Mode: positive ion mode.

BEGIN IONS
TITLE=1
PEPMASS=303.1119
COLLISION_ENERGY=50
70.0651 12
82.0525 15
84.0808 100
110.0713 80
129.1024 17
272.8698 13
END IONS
C11H19N4O4S+; most likely C11H18N4O4S as [M+H]+. No structure assigned. Likely class: Carboxylic acids and derivatives. Estimated probability 0.86. RT = 776 s.
Possible structures for C11H18N4O4S [M+H]+ (probability): O=C(O)C(Cc1cnc[nH]1)NS(=O)(=O)N1CCCCC1, p=0.23; something else, p=0.77
Peak formulas, by exact mass: 129.1024 C6H13N2O+ (loss of C5H6N2O3S); 110.0713 C5H8N3+ (loss of C6H11NO4S); 84.0808 C5H10N+; 70.0651 C4H8N+

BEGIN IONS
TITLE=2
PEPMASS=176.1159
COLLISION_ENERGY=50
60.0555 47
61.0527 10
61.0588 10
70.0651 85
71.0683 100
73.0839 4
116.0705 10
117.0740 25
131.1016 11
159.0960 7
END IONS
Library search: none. No confident formula. By mass alone: 116.0705 C5H10NO2+, 70.0651 C4H8N+. The spectrum may be mixed. RT = 778 s

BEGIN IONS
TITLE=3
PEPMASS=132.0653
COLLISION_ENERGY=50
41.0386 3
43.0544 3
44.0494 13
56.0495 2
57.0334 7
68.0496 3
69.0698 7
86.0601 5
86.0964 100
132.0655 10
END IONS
Composition C5H10NO3+; not identified further. Some main peaks are unassigned, so the spectrum may be mixed. The spectrum may be mixed. RT = 780 s

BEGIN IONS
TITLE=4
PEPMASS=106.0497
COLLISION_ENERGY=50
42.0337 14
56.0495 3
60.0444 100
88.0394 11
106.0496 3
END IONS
[M+H]+ of C3H7NO3; a weak lead is SERINE, NC(CO)C(=O)O or something close to it. Likely class: Carboxylic acids and derivatives. Estimated probability 0.53. RT = 781 s.
Possible structures for C3H7NO3 [M+H]+ (probability): SERINE, NC(CO)C(=O)O, p=0.36; something else, p=0.64
Peak formulas, by exact mass: 106.0496 precursor; 88.0394 C3H6NO2+ (loss of H2O); 60.0444 C2H6NO+ (loss of CH2O2); 42.0337 C2H4N+ (loss of CH2O2 + H2O)

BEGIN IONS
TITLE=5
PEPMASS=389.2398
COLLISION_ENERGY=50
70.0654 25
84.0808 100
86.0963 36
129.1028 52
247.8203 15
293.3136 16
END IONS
[M+H]+ of C17H32N4O6; a weak lead is Lys-Ile-Glu, CCC(C)C(NC(=O)C(N)CCCCN)C(=O)NC(CCC(=O)O)C(=O)O or something close to it. Likely class: Polypeptides. Estimated probability 0.51. RT = 778 s.
Possible structures for C17H32N4O6 [M+H]+ (probability): Lys-Ile-Glu, CCC(C)C(NC(=O)C(N)CCCCN)C(=O)NC(CCC(=O)O)C(=O)O, p=0.30; Lys-Leu-Glu, CC(C)CC(NC(=O)C(N)CCCCN)C(=O)NC(CCC(=O)O)C(=O)O, p=0.11; something else, p=0.59
Peak formulas, by exact mass: 129.1028 C6H13N2O+; 86.0963 C5H12N+; 84.0808 C5H10N+; 70.0654 C4H8N+

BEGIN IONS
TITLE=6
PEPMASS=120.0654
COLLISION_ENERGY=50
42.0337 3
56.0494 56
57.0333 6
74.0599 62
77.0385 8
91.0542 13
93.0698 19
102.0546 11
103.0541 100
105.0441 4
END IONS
Composition C4H10NO3+; not identified further. RT = 778 s

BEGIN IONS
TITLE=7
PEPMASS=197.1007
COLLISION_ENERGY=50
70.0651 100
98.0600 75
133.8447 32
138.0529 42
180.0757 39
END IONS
[M+Na]+ of C6H14N4O2; a weak lead is Arginine, NC(N)=NCCCC(N)C(=O)O or something close to it. Estimated probability 0.62. RT = 780 s.
Possible structures for C6H14N4O2 [M+Na]+ (probability): Arginine, NC(N)=NCCCC(N)C(=O)O, p=0.49; something else, p=0.51
Peak formulas, by exact mass: 138.0529 C5H9NNaO2+ (loss of CH5N3); 98.0600 C5H8NO+ (loss of CH6N3NaO); 70.0651 C4H8N+ (loss of C2H6N3NaO2)

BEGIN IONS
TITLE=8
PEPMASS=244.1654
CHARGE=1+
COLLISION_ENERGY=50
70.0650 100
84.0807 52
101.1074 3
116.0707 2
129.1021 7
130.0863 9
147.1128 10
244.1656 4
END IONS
[M+H]+ of C11H21N3O3; a weak lead is Lysylproline, NCCCCC(N)C(=O)N1CCCC1C(=O)O or something close to it. Likely class: Carboxylic acids and derivatives. Estimated probability 0.50. RT = 775 s.
Possible structures for C11H21N3O3 [M+H]+ (probability): Lysylproline, NCCCCC(N)C(=O)N1CCCC1C(=O)O, p=0.17; prolyllysine, NCCCCC(NC(=O)C1CCCN1)C(=O)O, p=0.14; something else, p=0.69
Peak formulas, by exact mass: 244.1656 precursor; 147.1128 C6H15N2O2+ (loss of C5H7NO); 130.0863 C6H12NO2+ (loss of C5H10N2O); 129.1021 C6H13N2O+ (loss of C5H9NO2); 84.0807 C5H10N+ (loss of C6H12N2O3); 70.0650 C4H8N+ (loss of C7H14N2O3)

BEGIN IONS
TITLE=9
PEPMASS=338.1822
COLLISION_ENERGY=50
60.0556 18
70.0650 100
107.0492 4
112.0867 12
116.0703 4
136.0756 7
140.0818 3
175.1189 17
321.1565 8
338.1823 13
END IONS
[M+H]+ of C15H23N5O4; a weak lead is Arginyltyrosine, N=C(N)NCCCC(N)C(=O)NC(Cc1ccc(O)cc1)C(=O)O or something close to it. Likely class: Carboxylic acids and derivatives. Estimated probability 0.51. RT = 777 s.
Possible structures for C15H23N5O4 [M+H]+ (probability): Arginyltyrosine, N=C(N)NCCCC(N)C(=O)NC(Cc1ccc(O)cc1)C(=O)O, p=0.18; Kyotorphin, N=C(N)NCCCC(NC(=O)C(N)Cc1ccc(O)cc1)C(=O)O, p=0.10; something else, p=0.72
Peak formulas, by exact mass: 338.1823 precursor; 175.1189 C6H15N4O2+ (loss of C9H9NO2); 136.0756 C8H10NO+; 112.0867 C5H10N3+; 70.0650 C4H8N+

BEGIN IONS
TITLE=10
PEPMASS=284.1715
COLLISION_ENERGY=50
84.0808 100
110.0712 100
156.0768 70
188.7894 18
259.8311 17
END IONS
[M+H]+ of C12H21N5O3; probably lysylhistidine, NCCCCC(N)C(=O)NC(Cc1cnc[nH]1)C(=O)O or a near isomer. Likely class: Carboxylic acids and derivatives. Estimated probability 0.71. RT = 779 s.
Possible structures for C12H21N5O3 [M+H]+ (probability): lysylhistidine, NCCCCC(N)C(=O)NC(Cc1cnc[nH]1)C(=O)O, p=0.71; something else, p=0.29
Peak formulas, by exact mass: 156.0768 C6H10N3O2+ (loss of C6H12N2O); 110.0712 C5H8N3+ (loss of C7H14N2O3); 84.0808 C5H10N+

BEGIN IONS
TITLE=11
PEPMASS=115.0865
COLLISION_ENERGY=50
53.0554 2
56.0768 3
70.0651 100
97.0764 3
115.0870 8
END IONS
Composition C5H11N2O+; not identified further. Likely class: Carboxylic acids and derivatives. Estimated probability 1.00. RT = 777 s.
Possible structures (probability): Ornithine, NCCCC(N)C(=O)O as [M+H-H2O]+, p=0.30; prolinamide, NC(=O)C1CCCN1 as [M+H]+, p=0.08; 3-aminopiperidin-2-one, NC1CCCNC1=O as [M+H]+, p=0.05; something else, p=0.57
Peak formulas, by exact mass: 115.0870 precursor; 70.0651 C4H8N+ (loss of CH3NO)

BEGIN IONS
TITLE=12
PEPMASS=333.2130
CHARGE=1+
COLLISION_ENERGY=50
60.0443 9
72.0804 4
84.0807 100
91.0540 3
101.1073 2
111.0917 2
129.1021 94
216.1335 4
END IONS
[M+H]+ of C14H28N4O5; a weak lead is Ser-Lys-Val, CC(C)C(NC(=O)C(CCCCN)NC(=O)C(N)CO)C(=O)O or something close to it. Likely class: Polypeptides. Estimated probability 0.57. RT = 776 s.
Possible structures for C14H28N4O5 [M+H]+ (probability): Ser-Lys-Val, CC(C)C(NC(=O)C(CCCCN)NC(=O)C(N)CO)C(=O)O, p=0.57; something else, p=0.43
Peak formulas, by exact mass: 129.1021 C6H13N2O+; 84.0807 C5H10N+; 60.0443 C2H6NO+

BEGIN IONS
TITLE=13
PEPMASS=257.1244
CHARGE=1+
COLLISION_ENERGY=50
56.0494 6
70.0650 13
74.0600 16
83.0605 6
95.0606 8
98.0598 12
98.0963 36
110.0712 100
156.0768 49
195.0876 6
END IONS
[M+H]+ of C10H16N4O4; probably Thr-His, CC(O)C(N)C(=O)NC(Cc1cnc[nH]1)C(=O)O or a near isomer. Likely class: Carboxylic acids and derivatives. Estimated probability 0.72. RT = 775 s.
Possible structures for C10H16N4O4 [M+H]+ (probability): Thr-His, CC(O)C(N)C(=O)NC(Cc1cnc[nH]1)C(=O)O, p=0.72; something else, p=0.28
Peak formulas, by exact mass: 195.0876 C8H11N4O2+ (loss of C2H6O2); 156.0768 C6H10N3O2+ (loss of C4H7NO2); 110.0712 C5H8N3+ (loss of C5H9NO4); 98.0963 C6H12N+ (loss of C4H5N3O4); 98.0598 C5H8NO+ (loss of C5H9N3O3); 95.0606 C5H7N2+ (loss of C5H10N2O4); 83.0605 C4H7N2+ (loss of C6H10N2O4); 74.0600 C3H8NO+ (loss of C7H9N3O3); 70.0650 C4H8N+ (loss of C6H9N3O4); 56.0494 C3H6N+

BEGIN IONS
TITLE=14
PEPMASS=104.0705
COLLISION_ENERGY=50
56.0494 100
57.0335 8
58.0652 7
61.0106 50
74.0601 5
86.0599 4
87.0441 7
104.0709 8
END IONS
C4H10NO2+; most likely C4H9NO2 as [M+H]+. No structure assigned. Estimated probability 0.86. RT = 776 s.
Possible structures for C4H9NO2 [M+H]+ (probability): (3-aminooxetan-3-yl)methanol, NC1(CO)COC1, p=0.11; something else, p=0.89
Peak formulas, by exact mass: 104.0709 precursor; 87.0441 C4H7O2+ (loss of NH3); 86.0599 C4H8NO+ (loss of H2O); 74.0601 C3H8NO+ (loss of CH2O); 58.0652 C3H8N+ (loss of CH2O2); 57.0335 C3H5O+ (loss of CH5NO); 56.0494 C3H6N+ (loss of CH4O2)

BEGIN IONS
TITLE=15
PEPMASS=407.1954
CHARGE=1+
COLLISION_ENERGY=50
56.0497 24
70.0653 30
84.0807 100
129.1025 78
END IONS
[M+H]+ of C16H30N4O6S; a weak lead is Lys-Glu-Met, CSCCC(NC(=O)C(CCC(=O)O)NC(=O)C(N)CCCCN)C(=O)O or something close to it. Likely class: Polypeptides. Estimated probability 0.62. RT = 779 s.
Possible structures for C16H30N4O6S [M+H]+ (probability): Lys-Glu-Met, CSCCC(NC(=O)C(CCC(=O)O)NC(=O)C(N)CCCCN)C(=O)O, p=0.62; something else, p=0.38
Peak formulas, by exact mass: 129.1025 C6H13N2O+; 84.0807 C5H10N+; 70.0653 C4H8N+; 56.0497 C3H6N+

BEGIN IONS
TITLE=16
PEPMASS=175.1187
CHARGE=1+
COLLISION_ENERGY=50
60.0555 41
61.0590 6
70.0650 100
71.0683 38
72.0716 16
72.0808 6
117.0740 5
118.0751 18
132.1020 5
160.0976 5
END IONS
Tentatively Arginine, NC(N)=NCCCC(N)C(=O)O (C6H14N4O2, [M+H]+). Likely class: Carboxylic acids and derivatives. Estimated probability 0.55. RT = 779 s.
Possible structures for C6H14N4O2 [M+H]+ (probability): Arginine, NC(N)=NCCCC(N)C(=O)O, p=0.55; something else, p=0.45
Peak formulas, by exact mass: 72.0808 C4H10N+ (loss of C2H5N3O2); 70.0650 C4H8N+ (loss of C2H7N3O2)

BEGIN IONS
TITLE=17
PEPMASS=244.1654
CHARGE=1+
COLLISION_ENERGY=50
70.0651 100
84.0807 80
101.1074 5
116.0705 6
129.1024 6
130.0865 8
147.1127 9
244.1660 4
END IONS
[M+H]+ of C11H21N3O3; a weak lead is Lysylproline, NCCCCC(N)C(=O)N1CCCC1C(=O)O or something close to it. Likely class: Carboxylic acids and derivatives. Estimated probability 0.50. RT = 780 s.
Possible structures for C11H21N3O3 [M+H]+ (probability): Lysylproline, NCCCCC(N)C(=O)N1CCCC1C(=O)O, p=0.17; prolyllysine, NCCCCC(NC(=O)C1CCCN1)C(=O)O, p=0.14; something else, p=0.69
Peak formulas, by exact mass: 244.1660 precursor; 147.1127 C6H15N2O2+ (loss of C5H7NO); 130.0865 C6H12NO2+ (loss of C5H10N2O); 129.1024 C6H13N2O+ (loss of C5H9NO2); 116.0705 C5H10NO2+ (loss of C6H12N2O); 101.1074 C5H13N2+ (loss of C6H9NO3); 84.0807 C5H10N+ (loss of C6H12N2O3); 70.0651 C4H8N+ (loss of C7H14N2O3)

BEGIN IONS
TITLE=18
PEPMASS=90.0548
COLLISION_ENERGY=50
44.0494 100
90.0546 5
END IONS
C3H8NO2+; most likely C3H7NO2 as [M+H]+. No structure assigned. Estimated probability 0.83. RT = 777 s.
Possible structures for C3H7NO2 [M+H]+ (probability): Alanine, CC(N)C(=O)O, p=0.34; something else, p=0.66
Peak formulas, by exact mass: 90.0546 precursor; 44.0494 C2H6N+ (loss of CH2O2)

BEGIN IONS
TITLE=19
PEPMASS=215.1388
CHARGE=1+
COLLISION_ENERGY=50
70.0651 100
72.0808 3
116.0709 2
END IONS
[M+H]+ of C10H18N2O3; probably H-Pro-Val-OH, CC(C)C(NC(=O)C1CCCN1)C(=O)O or a near isomer. Likely class: Carboxylic acids and derivatives. Estimated probability 0.78. RT = 780 s.
Possible structures for C10H18N2O3 [M+H]+ (probability): H-Pro-Val-OH, CC(C)C(NC(=O)C1CCCN1)C(=O)O, p=0.78; something else, p=0.22
Peak formulas, by exact mass: 70.0651 C4H8N+ (loss of C6H11NO3)

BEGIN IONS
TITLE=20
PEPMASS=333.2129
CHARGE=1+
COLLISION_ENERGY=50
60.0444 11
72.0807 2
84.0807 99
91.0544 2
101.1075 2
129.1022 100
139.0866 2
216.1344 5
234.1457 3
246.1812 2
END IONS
[M+H]+ of C14H28N4O5; a weak lead is Ser-Lys-Val, CC(C)C(NC(=O)C(CCCCN)NC(=O)C(N)CO)C(=O)O or something close to it. Likely class: Polypeptides. Estimated probability 0.57. RT = 781 s.
Possible structures for C14H28N4O5 [M+H]+ (probability): Ser-Lys-Val, CC(C)C(NC(=O)C(CCCCN)NC(=O)C(N)CO)C(=O)O, p=0.57; something else, p=0.43
Peak formulas, by exact mass: 216.1344 C9H18N3O3+ (loss of C5H11NO2); 129.1022 C6H13N2O+; 84.0807 C5H10N+; 60.0444 C2H6NO+

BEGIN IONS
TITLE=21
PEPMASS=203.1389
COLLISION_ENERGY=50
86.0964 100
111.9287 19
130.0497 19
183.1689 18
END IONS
C9H19N2O3+; most likely C9H18N2O3 as [M+H]+. No structure assigned. Likely class: Carboxylic acids and derivatives. Estimated probability 0.77. RT = 780 s.
Possible structures for C9H18N2O3 [M+H]+ (probability): Leu-ala, CC(C)CC(N)C(=O)NC(C)C(=O)O, p=0.30; Ala-Ile, CCC(C)C(NC(=O)C(C)N)C(=O)O, p=0.03; Ala-Leu, CC(C)CC(NC(=O)C(C)N)C(=O)O, p=0.03; something else, p=0.64
Peak formulas, by exact mass: 130.0497 C5H8NO3+ (loss of C4H11N); 86.0964 C5H12N+ (loss of C4H7NO3)

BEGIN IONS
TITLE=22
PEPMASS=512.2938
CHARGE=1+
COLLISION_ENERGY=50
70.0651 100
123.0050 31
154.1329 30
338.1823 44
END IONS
Ion formula probably C21H38N9O6+. This scan alone may not settle the call. Estimated probability 0.73. RT = 781 s.
Peak formulas, by exact mass: 338.1823 C15H24N5O4+ (loss of C6H14N4O2); 154.1329 C8H16N3+; 70.0651 C4H8N+

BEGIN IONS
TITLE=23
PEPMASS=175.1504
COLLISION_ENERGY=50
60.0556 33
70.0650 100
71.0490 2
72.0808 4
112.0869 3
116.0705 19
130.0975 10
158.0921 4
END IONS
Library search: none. No confident formula. The spectrum may be mixed. RT = 780 s

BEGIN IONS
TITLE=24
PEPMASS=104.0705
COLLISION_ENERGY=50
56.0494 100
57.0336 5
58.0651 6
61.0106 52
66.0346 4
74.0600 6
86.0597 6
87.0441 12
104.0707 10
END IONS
C4H10NO2+; most likely C4H9NO2 as [M+H]+. No structure assigned. Estimated probability 0.86. RT = 781 s.
Possible structures for C4H9NO2 [M+H]+ (probability): (3-aminooxetan-3-yl)methanol, NC1(CO)COC1, p=0.11; something else, p=0.89
Peak formulas, by exact mass: 104.0707 precursor; 87.0441 C4H7O2+ (loss of NH3); 86.0597 C4H8NO+ (loss of H2O); 74.0600 C3H8NO+ (loss of CH2O); 58.0651 C3H8N+ (loss of CH2O2); 57.0336 C3H5O+ (loss of CH5NO); 56.0494 C3H6N+ (loss of CH4O2)

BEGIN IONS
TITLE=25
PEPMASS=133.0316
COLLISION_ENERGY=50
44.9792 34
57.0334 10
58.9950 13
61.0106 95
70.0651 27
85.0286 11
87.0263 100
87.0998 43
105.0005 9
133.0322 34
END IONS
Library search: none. No confident formula. Neutral losses: CH2O2 to 87.0263, CH4S to 85.0286. By mass alone: 85.0286 C4H5O2+, 57.0334 C3H5O+. RT = 780 s

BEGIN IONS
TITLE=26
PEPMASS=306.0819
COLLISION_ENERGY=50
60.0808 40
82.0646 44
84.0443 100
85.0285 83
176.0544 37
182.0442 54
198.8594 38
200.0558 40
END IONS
C11H16NO9+; most likely C11H15NO9 as [M+H]+. No structure assigned. Estimated probability 0.75. RT = 782 s.
Possible structures for C11H15NO9 [M+H]+ (probability): CC(=O)OC(CC(=O)O)C(=O)NC(CCC(=O)O)C(=O)O (in silico), p=0.10; something else, p=0.90
Peak formulas, by exact mass: 200.0558 C8H10NO5+ (loss of C3H6O4); 182.0442 C8H8NO4+ (loss of C3H8O5); 176.0544 C6H10NO5+ (loss of C5H6O4); 85.0285 C4H5O2+; 84.0443 C4H6NO+; 82.0646 C5H8N+; 60.0808 C3H10N+

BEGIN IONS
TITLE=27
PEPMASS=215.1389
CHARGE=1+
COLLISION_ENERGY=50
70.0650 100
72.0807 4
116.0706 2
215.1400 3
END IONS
[M+H]+ of C10H18N2O3; probably H-Pro-Val-OH, CC(C)C(NC(=O)C1CCCN1)C(=O)O or a near isomer. Likely class: Carboxylic acids and derivatives. Estimated probability 0.78. RT = 775 s.
Possible structures for C10H18N2O3 [M+H]+ (probability): H-Pro-Val-OH, CC(C)C(NC(=O)C1CCCN1)C(=O)O, p=0.78; something else, p=0.22
Peak formulas, by exact mass: 215.1400 precursor; 70.0650 C4H8N+ (loss of C6H11NO3)

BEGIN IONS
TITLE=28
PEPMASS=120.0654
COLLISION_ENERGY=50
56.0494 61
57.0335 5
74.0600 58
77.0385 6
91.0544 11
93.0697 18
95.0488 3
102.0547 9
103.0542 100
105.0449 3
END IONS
Composition C4H10NO3+; not identified further. RT = 783 s

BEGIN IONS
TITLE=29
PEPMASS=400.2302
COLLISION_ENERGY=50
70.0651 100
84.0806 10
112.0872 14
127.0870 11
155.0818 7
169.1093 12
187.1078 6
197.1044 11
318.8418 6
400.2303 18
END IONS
C16H30N7O5+; most likely C16H29N7O5 as [M+H]+. No structure assigned. Likely class: Polypeptides. Estimated probability 0.83. RT = 776 s.
Peak formulas, by exact mass: 400.2303 precursor; 197.1044 C10H15NO3+•; 187.1078 C8H15N2O3+; 155.0818 C7H11N2O2+; 127.0870 C6H11N2O+; 112.0872 C5H10N3+; 84.0806 C5H10N+; 70.0651 C4H8N+

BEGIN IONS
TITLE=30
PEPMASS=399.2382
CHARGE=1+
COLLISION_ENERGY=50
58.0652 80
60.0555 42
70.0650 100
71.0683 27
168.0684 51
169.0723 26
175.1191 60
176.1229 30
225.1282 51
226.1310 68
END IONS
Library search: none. Ranked ion formulas (unconfirmed): C22H31N4O3+ 0.08. By mass alone: 169.0723 C6H9N4O2+, 70.0650 C4H8N+, 58.0652 C3H8N+. RT = 782 s

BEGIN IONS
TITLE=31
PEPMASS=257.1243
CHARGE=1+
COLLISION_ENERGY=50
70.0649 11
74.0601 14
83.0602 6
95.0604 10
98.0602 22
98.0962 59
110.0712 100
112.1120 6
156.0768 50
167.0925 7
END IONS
[M+H]+ of C10H16N4O4; probably Thr-His, CC(O)C(N)C(=O)NC(Cc1cnc[nH]1)C(=O)O or a near isomer. Likely class: Carboxylic acids and derivatives. Estimated probability 0.71. The spectrum may be mixed. RT = 780 s.
Possible structures for C10H16N4O4 [M+H]+ (probability): Thr-His, CC(O)C(N)C(=O)NC(Cc1cnc[nH]1)C(=O)O, p=0.71; something else, p=0.29
Peak formulas, by exact mass: 167.0925 C7H11N4O+ (loss of C3H6O3); 156.0768 C6H10N3O2+ (loss of C4H7NO2); 112.1120 C7H14N+ (loss of C3H3N3O4); 110.0712 C5H8N3+ (loss of C5H9NO4); 98.0962 C6H12N+ (loss of C4H5N3O4); 98.0602 C5H8NO+ (loss of C5H9N3O3); 95.0604 C5H7N2+ (loss of C5H10N2O4); 83.0602 C4H7N2+ (loss of C6H10N2O4); 74.0601 C3H8NO+ (loss of C7H9N3O3); 70.0649 C4H8N+ (loss of C6H9N3O4)

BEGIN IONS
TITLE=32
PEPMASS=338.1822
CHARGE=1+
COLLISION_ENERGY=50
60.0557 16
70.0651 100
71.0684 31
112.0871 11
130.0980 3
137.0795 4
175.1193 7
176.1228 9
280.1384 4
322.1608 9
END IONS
[M+H]+ of C15H23N5O4; a weak lead is Arginyltyrosine, N=C(N)NCCCC(N)C(=O)NC(Cc1ccc(O)cc1)C(=O)O or something close to it. Likely class: Carboxylic acids and derivatives. Estimated probability 0.51. RT = 778 s.
Possible structures for C15H23N5O4 [M+H]+ (probability): Arginyltyrosine, N=C(N)NCCCC(N)C(=O)NC(Cc1ccc(O)cc1)C(=O)O, p=0.32; Kyotorphin, N=C(N)NCCCC(NC(=O)C(N)Cc1ccc(O)cc1)C(=O)O, p=0.06; something else, p=0.62
Peak formulas, by exact mass: 175.1193 C6H15N4O2+ (loss of C9H9NO2); 112.0871 C5H10N3+; 70.0651 C4H8N+

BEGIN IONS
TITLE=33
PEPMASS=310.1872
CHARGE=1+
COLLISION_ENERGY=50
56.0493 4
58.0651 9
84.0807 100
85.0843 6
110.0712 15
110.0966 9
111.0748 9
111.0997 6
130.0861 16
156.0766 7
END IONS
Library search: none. Ranked ion formulas (unconfirmed): C14H24N5O3+ 0.85. The first would be C14H23N5O3 as [M+H]+. Under C14H24N5O3+: fragments: 156.0766 C6H10N3O2+, 130.0861 C6H12NO2+, 110.0966 C7H12N+, 110.0712 C5H8N3+, 84.0807 C5H10N+, 58.0651 C3H8N+, 56.0493 C3H6N+. RT = 777 s

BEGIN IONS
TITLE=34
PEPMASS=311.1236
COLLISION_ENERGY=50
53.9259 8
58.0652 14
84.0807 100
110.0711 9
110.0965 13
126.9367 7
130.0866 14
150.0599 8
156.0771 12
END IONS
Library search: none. Ranked ion formulas (unconfirmed): C14H19N2O6+ 0.72. The first would be C14H18N2O6 as [M+H]+. Under C14H19N2O6+: peaks explained: 130.0866 C6H12NO2+, 110.0965 C7H12N+, 84.0807 C5H10N+, 58.0652 C3H8N+. RT = 780 s

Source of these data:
Organism or sample type: Escherichia coli
Mass spectrometer: Thermo Orbitrap Exploris 240
This injection: dose: 4x MIC; material: culture supernatant; time: 0 h; strain: clinical isolate
Data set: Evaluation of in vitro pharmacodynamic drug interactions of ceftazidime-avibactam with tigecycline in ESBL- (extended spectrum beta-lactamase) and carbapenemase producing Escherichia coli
